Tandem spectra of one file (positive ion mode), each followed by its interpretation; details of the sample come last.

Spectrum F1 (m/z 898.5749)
184.074   576 <C5H15NO4P+>; 660.424   39 <C34H63NO9P+>; 700.451   22; 715.507   79; 772.470   32; 830.565   21; 836.576   36 <C47H83NO9P+ (CH2O3 lost)>; 839.504   125 <C45H76O12P+ (C3H9N lost)>; 846.563   39; 862.564   38 <C48H81NO10P+ (2 H2O lost)>; 864.573   37; 880.572   384 <C48H83NO11P+ (H2O lost)>; 898.582   999 <C48H85NO12P+ precursor>
Call: Tentative composition C48H85NO12P+. It comes off at 9.5 min.

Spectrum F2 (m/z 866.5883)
184.074   613 <C5H15NO4P+>; 700.454   69 <C37H67NO9P+>; 738.505   49 <C41H73NO8P+>; 830.569   999 <C48H81NO8P+ (2 H2O lost)>; 831.562   31; 848.579   659 <C48H83NO9P+ (H2O lost)>; 866.590   374 <C48H85NO10P+ precursor>
Call: A weak lead: PC 40:6;O2, C48H84NO10P, [M+H]+. It comes off at 9.5 min.

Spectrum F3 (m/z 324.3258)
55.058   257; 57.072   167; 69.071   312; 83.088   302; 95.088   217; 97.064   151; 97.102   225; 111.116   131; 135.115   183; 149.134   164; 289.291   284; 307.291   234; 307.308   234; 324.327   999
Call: Ion formula C21H42NO+; adduct and structure open. A better scan would help confirm this. It comes off at 9.6 min.

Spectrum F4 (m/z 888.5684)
184.074   25; 705.507   504; 829.501   541 <C45H75NaO10P+ (C3H9N lost)>; 888.572   999 <C48H84NNaO10P+ precursor>
Call: Likely formula C48H84NO10P ([M+Na]+, ion C48H84NNaO10P+). It comes off at 9.5 min.

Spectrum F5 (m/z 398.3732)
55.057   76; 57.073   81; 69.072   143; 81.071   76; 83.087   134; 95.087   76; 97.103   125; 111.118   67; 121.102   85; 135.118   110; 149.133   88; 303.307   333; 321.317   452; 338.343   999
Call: Ranked ion formulas (unconfirmed): C23H48N3O2+ 0.28. Small ions: 149.133 C11H17+, 135.118 C10H15+, 121.102 C9H13+, 111.118 C8H15+, 97.103 C7H13+, 95.087 C7H11+, 83.087 C6H11+, 81.071 C6H9+. It comes off at 9.8 min.

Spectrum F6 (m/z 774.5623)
125.001   31; 184.073   999 <C5H15NO4P+>; 756.551   856 <C42H79NO8P+ (H2O lost)>; 757.550   51; 774.562   225 <C42H81NO9P+ precursor>
Call: Likely formula C42H80NO9P ([M+H]+, ion C42H81NO9P+). It comes off at 9.7 min.

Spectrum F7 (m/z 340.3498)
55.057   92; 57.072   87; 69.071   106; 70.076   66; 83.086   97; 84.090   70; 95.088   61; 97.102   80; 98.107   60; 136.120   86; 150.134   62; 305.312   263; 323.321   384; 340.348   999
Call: Small ions: 97.102 C7H13+, 83.086 C6H11+, 69.071 C5H9+. It comes off at 9.8 min.

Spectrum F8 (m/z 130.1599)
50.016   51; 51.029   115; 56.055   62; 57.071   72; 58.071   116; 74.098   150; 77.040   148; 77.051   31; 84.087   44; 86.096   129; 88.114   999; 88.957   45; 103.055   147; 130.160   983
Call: Mass differences fit C3H6 to 88.114, C4H8 to 74.098. Small ions: 86.096 C5H12N+, 57.071 C4H9+. It comes off at 9.5 min.

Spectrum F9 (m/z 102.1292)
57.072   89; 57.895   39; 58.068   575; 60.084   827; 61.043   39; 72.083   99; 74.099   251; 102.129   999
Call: Mass differences fit C2H4 to 74.099, C2H7N to 57.072. It comes off at 9.6 min.

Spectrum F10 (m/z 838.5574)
184.074   999 <C5H15NO4P+>; 792.519   81 <C44H75NO9P+ (C2H6O lost)>; 802.545   68 <C46H77NO8P+ (2 H2O lost)>; 804.557   413; 820.552   416 <C46H79NO9P+ (H2O lost)>; 838.560   512 <C46H81NO10P+ precursor>
Call: Likely formula C46H80NO10P ([M+H]+, ion C46H81NO10P+). It comes off at 9.6 min.

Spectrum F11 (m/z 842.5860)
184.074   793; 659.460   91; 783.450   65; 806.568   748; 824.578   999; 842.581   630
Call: Mass differences fit H2O to 824.578, 2 H2O to 806.568. It comes off at 9.5 min.

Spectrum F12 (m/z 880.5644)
184.074   215; 567.404   24; 697.502   326; 821.495   360 <C43H75NaO11P+ (C3H9N lost)>; 844.544   29; 862.557   145 <C46H82NNaO10P+ (H2O lost)>; 880.568   999 <C46H84NNaO11P+ precursor>
Call: Tentative composition C46H84NNaO11P+. This ion alone may not settle the call. It comes off at 9.5 min.

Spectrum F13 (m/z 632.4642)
86.100   12; 104.107   66 <C5H14NO+>; 125.001   22 <C2H6O4P+>; 184.074   227 <C5H15NO4P+>; 258.109   8; 352.279   18; 376.271   7; 377.246   9 <C19H38O5P+>; 614.410   9; 614.453   102 <C34H65NO6P+ (H2O lost)>; 614.497   35; 632.462   999 <C34H67NO7P+ precursor>
Call: A weak lead: LPC 26:2, C34H66NO7P, [M+H]+. It comes off at 9.9 min.

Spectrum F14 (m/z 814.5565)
184.074   999 <C5H15NO4P+>; 726.471   87 <C39H69NO9P+ (C5H12O lost)>; 778.540   62 <C44H77NO8P+ (2 H2O lost)>; 780.556   400; 796.551   363 <C44H79NO9P+ (H2O lost)>; 814.560   272 <C44H81NO10P+ precursor>
Call: Tentative composition C44H81NO10P+. It comes off at 9.7 min.

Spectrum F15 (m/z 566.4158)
86.098   27 <C5H12N+>; 88.114   23; 104.109   90; 125.002   23 <C2H6O4P+>; 184.074   534 <C5H15NO4P+>; 548.412   145 <C29H59NO6P+ (H2O lost)>; 548.584   22; 566.421   999 <C29H61NO7P+ precursor>
Call: Likely the lipid LPC 21:0 (C29H60NO7P, [M+H]+). It comes off at 9.6 min.

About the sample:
Source: Homo sapiens
Mass spectrometer: Q-Tof Premier
Study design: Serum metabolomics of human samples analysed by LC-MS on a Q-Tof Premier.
Method: Q-Tof Premier
Material: serum
Dataset: serum metabolomics
Tags: serum, metabolomics
MassIVE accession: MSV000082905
